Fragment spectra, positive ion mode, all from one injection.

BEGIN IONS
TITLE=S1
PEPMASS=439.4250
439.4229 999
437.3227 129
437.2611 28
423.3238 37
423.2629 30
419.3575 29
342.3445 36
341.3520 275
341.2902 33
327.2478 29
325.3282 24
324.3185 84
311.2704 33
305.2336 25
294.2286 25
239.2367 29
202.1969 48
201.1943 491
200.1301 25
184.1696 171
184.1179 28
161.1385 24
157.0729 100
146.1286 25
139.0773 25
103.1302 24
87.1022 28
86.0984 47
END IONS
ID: Low-mass fragments fit 146.1286 C6H16N3O+. Ranked ion formulas (unconfirmed): C27H55N2O2+ (score 0.18, explains 39%). Eluted at 7.8 min.

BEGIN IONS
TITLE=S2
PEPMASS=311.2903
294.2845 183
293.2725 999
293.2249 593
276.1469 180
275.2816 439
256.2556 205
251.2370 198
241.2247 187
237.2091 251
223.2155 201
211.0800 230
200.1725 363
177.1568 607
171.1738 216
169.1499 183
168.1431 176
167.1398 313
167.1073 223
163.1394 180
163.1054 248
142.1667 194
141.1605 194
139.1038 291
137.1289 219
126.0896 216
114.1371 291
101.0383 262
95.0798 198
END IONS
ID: Ion formula probably C20H39O2+. This scan alone may not settle the call. Much of the strong signal is not assigned to this ion. Eluted at 8.2 min.

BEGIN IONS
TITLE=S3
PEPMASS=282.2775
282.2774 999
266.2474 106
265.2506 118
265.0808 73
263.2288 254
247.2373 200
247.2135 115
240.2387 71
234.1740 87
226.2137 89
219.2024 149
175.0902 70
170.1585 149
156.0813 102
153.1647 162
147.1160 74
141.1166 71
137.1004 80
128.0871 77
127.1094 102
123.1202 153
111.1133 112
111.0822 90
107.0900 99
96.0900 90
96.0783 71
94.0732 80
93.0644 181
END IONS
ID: Ion formula probably C18H36NO+. Eluted at 7.6 min.

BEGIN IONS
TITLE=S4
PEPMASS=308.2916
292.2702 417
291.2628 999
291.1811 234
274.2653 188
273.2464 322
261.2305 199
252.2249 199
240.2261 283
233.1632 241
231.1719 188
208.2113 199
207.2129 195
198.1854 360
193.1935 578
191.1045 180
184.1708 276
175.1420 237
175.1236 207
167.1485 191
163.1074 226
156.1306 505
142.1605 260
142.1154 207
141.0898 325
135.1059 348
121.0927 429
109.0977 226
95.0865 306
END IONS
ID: Low-mass fragments fit 142.1605 C9H20N+, 95.0865 C7H11+. Eluted at 7.5 min.

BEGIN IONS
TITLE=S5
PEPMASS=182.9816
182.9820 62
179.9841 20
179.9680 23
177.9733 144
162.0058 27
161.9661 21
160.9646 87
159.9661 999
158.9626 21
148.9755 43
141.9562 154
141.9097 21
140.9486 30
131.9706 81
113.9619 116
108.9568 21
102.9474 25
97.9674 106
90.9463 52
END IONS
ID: Reads as inorganic or metal-containing ion. Eluted at 10.0 min.

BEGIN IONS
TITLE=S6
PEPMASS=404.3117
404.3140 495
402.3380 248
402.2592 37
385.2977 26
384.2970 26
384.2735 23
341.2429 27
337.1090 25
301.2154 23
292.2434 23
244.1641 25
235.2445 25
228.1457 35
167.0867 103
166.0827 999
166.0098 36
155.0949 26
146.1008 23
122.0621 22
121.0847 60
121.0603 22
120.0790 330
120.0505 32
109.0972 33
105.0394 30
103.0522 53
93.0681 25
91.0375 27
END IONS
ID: Ion formula C25H42NO3+; adduct and structure open. This scan alone may not settle the call. Much of the strong signal is not assigned to this ion. Eluted at 7.5 min.

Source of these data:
Species: Homo sapiens
Acquired on: maXis
Method: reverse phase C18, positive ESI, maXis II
Material: skin swab
Treatment: decomposition of donor body outdoors
Extract: 80% methanol
Clinical group: deceased
Dataset: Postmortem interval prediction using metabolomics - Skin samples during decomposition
